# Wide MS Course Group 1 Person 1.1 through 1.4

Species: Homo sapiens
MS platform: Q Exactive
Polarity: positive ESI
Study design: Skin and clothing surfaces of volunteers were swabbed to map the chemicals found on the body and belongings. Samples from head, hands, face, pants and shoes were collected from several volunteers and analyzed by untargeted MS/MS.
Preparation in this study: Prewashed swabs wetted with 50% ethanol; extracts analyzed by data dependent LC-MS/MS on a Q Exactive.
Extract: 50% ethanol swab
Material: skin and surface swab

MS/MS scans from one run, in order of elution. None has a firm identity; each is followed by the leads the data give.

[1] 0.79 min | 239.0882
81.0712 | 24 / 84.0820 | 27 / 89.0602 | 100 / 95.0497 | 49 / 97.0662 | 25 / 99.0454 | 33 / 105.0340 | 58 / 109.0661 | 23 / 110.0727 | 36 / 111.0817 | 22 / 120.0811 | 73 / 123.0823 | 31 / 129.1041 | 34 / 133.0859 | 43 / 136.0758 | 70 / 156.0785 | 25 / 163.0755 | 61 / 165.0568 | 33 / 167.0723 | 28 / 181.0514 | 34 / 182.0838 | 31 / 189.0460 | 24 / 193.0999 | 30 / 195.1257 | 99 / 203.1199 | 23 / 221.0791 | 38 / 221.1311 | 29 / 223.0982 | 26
Low-mass fragments fit 133.0859 C6H13O3+, 95.0497 C6H7O+, 89.0602 C4H9O2+. No formula scored well. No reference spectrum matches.

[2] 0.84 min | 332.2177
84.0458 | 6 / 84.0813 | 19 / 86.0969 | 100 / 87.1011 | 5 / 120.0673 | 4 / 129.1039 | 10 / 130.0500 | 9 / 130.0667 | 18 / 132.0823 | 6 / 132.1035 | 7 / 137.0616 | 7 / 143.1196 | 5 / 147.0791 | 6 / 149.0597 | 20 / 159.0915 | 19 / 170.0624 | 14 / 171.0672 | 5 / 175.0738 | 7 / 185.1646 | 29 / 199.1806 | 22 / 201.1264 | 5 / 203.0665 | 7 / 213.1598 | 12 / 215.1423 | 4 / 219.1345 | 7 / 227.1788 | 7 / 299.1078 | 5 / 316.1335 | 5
Likely formula C15H29N3O5 ([M+H]+, ion C15H30N3O5+).
Candidates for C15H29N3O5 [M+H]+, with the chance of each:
Ile-Ile-Ser, CCC(C)C(N)C(=O)NC(C(=O)NC(CO)C(=O)O)C(C)CC: 8%
Ile-Leu-Ser, CCC(C)C(N)C(=O)NC(CC(C)C)C(=O)NC(CO)C(=O)O: 8%
Ile-Ser-Ile, CCC(C)C(N)C(=O)NC(CO)C(=O)NC(C(=O)O)C(C)CC: 7%
Leu-Ser-Leu, CC(C)CC(N)C(=O)NC(CO)C(=O)NC(CC(C)C)C(=O)O: 6%
Leu-Ile-Ser, CCC(C)C(NC(=O)C(N)CC(C)C)C(=O)NC(CO)C(=O)O: 4%
other: 67%

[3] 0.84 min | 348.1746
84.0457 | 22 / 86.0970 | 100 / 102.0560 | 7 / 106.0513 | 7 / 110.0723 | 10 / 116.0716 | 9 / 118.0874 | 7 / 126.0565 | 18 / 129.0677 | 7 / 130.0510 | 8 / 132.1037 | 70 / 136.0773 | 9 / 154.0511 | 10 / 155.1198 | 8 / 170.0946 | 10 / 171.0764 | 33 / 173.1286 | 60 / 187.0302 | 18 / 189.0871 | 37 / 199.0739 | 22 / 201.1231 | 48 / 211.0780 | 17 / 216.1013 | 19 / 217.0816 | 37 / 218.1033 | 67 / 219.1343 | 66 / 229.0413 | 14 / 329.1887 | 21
Tentative composition C14H26N3O7+.

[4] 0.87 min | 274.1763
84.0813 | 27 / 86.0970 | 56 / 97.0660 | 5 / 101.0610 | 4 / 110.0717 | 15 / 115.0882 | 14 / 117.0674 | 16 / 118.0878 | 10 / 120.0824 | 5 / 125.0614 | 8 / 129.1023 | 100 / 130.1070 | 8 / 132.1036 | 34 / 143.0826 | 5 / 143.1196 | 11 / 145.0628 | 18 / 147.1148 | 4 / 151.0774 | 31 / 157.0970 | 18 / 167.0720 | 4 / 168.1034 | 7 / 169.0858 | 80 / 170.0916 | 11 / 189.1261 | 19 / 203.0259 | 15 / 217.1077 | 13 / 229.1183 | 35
Losses from the precursor: C2H7N to 229.1183. Likely formula C12H23N3O4 ([M+H]+, ion C12H24N3O4+). This scan alone may not settle the call.

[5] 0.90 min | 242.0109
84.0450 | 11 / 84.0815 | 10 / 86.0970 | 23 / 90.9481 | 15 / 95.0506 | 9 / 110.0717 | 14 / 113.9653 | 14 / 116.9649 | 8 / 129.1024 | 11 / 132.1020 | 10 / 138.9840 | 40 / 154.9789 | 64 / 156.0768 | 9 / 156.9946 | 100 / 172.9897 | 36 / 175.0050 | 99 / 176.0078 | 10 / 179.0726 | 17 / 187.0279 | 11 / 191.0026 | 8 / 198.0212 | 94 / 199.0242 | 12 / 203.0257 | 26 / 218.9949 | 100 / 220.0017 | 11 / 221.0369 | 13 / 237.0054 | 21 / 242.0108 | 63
Reads as iron adduct ion (FeC8H12NO4+).

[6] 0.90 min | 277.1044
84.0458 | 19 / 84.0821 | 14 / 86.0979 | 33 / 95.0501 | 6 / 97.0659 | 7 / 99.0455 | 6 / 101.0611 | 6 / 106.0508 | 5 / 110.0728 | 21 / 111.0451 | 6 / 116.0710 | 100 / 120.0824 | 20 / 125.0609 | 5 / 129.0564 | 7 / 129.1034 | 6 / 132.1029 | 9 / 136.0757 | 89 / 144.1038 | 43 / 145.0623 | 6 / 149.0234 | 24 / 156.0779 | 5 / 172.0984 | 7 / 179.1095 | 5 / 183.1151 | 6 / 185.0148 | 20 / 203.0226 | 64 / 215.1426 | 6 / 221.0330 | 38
Low-mass fragments fit 136.0757 C8H10NO+, 116.0710 C5H10NO2+. No formula scored well. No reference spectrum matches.

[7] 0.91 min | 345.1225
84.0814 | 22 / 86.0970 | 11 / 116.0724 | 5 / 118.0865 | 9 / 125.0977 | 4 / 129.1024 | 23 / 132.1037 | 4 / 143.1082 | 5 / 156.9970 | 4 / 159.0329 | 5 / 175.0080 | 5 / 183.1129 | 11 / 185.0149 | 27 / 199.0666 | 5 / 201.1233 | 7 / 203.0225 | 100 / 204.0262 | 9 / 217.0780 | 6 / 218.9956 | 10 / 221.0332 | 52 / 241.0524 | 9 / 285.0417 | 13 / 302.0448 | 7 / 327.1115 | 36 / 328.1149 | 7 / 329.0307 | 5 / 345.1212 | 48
Losses from the precursor: H2O to 327.1115. Low-mass fragments fit 129.1024 C6H13N2O+, 86.0970 C5H12N+, 84.0814 C5H10N+. Ranked ion formulas (unconfirmed): C13H21N4O5S+ (score 0.29, explains 83%). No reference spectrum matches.

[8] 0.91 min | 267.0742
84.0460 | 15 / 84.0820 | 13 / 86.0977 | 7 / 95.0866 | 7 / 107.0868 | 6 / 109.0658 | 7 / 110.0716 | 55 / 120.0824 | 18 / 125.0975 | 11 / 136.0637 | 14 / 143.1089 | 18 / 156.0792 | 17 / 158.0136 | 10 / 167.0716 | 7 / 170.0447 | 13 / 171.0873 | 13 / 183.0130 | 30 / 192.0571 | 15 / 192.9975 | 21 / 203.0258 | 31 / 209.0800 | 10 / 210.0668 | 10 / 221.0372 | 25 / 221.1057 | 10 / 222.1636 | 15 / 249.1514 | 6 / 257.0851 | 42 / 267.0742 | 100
The ion is C10H16KN2O4+. This ion alone may not settle the call.

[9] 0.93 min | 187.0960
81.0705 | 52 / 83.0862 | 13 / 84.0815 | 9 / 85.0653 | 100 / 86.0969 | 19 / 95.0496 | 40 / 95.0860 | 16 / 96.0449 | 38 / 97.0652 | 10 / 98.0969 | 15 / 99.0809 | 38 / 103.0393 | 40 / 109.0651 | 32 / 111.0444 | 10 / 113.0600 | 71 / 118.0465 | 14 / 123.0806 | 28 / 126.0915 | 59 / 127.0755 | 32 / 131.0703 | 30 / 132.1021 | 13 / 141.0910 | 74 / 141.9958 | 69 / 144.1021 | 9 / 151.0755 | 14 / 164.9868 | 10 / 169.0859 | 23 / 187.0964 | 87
Losses from the precursor: H2O to 169.0859, 2 H2O to 151.0755, CH2O2 to 141.0910, C2H4O2 to 127.0755. Low-mass fragments fit 141.0910 C8H13O2+, 113.0600 C6H9O2+, 85.0653 C5H9O+. No formula scored well. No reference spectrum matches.

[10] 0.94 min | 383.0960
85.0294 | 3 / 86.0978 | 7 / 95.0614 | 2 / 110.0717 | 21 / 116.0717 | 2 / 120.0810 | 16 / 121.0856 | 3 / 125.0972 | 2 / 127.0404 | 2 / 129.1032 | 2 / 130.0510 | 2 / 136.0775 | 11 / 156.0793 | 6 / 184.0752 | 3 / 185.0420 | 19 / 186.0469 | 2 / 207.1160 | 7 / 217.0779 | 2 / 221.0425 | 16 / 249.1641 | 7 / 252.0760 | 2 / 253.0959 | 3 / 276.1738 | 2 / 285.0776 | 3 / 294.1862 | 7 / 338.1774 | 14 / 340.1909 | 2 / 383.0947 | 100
Losses from the precursor: C6H10O5 to 221.0425. Low-mass fragments fit 120.0810 C8H10N+. No formula scored well. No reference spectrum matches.

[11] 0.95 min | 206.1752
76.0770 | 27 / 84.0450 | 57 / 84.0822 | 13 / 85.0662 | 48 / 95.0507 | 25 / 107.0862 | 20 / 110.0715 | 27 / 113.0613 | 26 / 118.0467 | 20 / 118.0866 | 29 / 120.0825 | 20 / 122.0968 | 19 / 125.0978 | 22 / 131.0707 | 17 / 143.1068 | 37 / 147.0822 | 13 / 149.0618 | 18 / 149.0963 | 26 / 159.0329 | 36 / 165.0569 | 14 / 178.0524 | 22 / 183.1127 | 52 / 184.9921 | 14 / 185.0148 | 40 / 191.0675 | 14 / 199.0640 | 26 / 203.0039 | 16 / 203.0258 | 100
Tentative composition C10H24NO3+. This scan alone may not settle the call. Much of the strong signal is not assigned to this ion.

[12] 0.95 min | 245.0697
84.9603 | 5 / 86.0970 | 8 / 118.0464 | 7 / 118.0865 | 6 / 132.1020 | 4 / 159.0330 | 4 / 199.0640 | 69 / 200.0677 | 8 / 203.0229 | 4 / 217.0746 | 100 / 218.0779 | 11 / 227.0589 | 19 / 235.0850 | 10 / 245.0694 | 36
Likely metal adduct ion.

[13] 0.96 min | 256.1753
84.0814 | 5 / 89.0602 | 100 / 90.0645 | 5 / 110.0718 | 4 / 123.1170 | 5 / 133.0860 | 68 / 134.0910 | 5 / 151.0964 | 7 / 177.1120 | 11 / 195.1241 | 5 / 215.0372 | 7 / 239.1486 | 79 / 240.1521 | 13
Losses from the precursor: NH3 to 239.1486. [M+NH4]+ of C10H22O6, probably pentaethylene glycol, OCCOCCOCCOCCOCCO. Likely class: Organooxygen compounds.
Candidates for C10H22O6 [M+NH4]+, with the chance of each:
pentaethylene glycol, OCCOCCOCCOCCOCCO: 88%
other: 12%

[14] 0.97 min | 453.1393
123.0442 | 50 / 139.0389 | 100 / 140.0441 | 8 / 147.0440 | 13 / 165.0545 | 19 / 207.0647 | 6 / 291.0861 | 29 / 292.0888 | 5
Losses from the precursor: C6H10O5 to 291.0861. [M+H]+ of C21H24O11; a weak lead is Catechin 7-O-glucopyranoside, OCC1OC(Oc2cc(O)c3c(c2)OC(c2ccc(O)c(O)c2)C(O)C3)C(O)C(O)C1O or something close to it.
Candidates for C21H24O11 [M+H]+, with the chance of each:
Catechin 7-O-glucopyranoside, OCC1OC(Oc2cc(O)c3c(c2)OC(c2ccc(O)c(O)c2)C(O)C3)C(O)C(O)C1O: 50%
Catechin-5-O-glucoside, OCC1OC(Oc2cc(O)cc3c2CC(O)C(c2ccc(O)c(O)c2)O3)C(O)C(O)C1O: 17%
Catechin 4'-O-glucopyranoside, OCC1OC(Oc2ccc(C3Oc4cc(O)cc(O)c4CC3O)cc2O)C(O)C(O)C1O: 7%
Catechin 3'-glucoside, OCC1OC(Oc2cc(C3Oc4cc(O)cc(O)c4CC3O)ccc2O)C(O)C(O)C1O: 5%
other: 21%

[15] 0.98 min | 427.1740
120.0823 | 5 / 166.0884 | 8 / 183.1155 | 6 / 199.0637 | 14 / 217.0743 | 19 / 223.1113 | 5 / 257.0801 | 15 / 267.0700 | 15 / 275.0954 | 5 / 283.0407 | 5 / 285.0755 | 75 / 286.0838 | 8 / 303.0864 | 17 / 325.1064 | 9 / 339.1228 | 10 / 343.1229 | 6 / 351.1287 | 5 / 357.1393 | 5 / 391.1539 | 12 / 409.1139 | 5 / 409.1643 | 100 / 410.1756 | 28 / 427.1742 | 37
Losses from the precursor: H2O to 409.1643, 2 H2O to 391.1539. No formula scored well. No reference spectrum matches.

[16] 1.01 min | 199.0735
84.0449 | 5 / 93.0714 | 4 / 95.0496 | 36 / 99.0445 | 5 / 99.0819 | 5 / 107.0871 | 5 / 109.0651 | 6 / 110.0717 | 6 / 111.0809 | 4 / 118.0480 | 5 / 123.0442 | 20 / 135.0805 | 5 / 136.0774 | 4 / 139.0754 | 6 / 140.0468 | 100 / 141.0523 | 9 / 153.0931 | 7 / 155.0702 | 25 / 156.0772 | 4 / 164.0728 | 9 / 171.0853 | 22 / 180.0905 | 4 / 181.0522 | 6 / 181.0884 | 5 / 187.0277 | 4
Tentative composition C11H12NaO2+. This ion alone may not settle the call. Much of the strong signal is not assigned to this ion.

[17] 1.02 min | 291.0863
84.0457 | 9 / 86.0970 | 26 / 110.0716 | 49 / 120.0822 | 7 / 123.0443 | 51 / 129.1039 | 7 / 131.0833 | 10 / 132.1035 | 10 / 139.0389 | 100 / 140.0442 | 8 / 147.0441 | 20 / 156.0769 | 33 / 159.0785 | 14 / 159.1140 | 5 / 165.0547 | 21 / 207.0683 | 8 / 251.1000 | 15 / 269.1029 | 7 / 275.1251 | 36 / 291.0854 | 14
Low-mass fragments fit 156.0769 C6H10N3O2+, 139.0389 C7H7O3+, 123.0443 C7H7O2+. No formula scored well. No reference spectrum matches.

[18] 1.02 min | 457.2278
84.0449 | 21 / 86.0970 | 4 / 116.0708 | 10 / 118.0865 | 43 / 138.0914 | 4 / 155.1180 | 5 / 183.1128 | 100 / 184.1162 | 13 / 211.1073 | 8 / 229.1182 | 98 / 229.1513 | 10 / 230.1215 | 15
Tentative composition C20H33N4O8+. Likely class: Carboxylic acids and derivatives.

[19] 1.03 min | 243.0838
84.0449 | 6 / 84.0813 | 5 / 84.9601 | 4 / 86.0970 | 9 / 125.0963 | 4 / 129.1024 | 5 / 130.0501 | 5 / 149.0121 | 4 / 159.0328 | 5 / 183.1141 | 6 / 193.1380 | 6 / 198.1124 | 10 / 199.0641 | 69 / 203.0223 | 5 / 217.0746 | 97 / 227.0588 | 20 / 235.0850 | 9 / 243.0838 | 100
Tentative composition C9H16NaO6+. This ion alone may not settle the call. Much of the strong signal is not assigned to this ion.
